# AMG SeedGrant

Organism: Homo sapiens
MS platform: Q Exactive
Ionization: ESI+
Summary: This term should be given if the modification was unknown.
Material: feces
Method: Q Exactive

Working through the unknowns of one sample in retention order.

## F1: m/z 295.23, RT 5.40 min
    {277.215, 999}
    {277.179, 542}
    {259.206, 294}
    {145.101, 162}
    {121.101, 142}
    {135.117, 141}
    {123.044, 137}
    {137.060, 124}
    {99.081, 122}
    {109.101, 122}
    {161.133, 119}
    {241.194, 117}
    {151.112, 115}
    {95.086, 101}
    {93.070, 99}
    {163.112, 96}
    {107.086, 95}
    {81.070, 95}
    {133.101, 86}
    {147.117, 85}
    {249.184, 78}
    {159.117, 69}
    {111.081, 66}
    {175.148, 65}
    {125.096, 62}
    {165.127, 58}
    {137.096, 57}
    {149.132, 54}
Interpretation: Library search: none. No confident formula. Low-mass fragments fit 95.086 C7H11+, 93.070 C7H9+, 81.070 C6H9+.

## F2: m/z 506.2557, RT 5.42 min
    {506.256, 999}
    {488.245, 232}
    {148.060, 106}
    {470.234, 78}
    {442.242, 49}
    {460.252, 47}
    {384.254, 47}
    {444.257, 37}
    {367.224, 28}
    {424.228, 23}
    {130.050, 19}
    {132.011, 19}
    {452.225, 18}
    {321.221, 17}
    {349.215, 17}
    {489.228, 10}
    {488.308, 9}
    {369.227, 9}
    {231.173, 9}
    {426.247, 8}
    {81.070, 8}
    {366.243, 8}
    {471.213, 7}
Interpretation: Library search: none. No confident formula. Low-mass fragments fit 148.060 C5H10NO4+, 130.050 C5H8NO3+.

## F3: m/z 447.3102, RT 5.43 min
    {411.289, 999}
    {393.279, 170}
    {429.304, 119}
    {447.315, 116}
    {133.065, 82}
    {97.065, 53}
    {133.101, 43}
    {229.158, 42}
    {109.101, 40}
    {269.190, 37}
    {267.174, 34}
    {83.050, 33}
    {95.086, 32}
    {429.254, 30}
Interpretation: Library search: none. No confident formula. Low-mass fragments fit 97.065 C6H9O+.
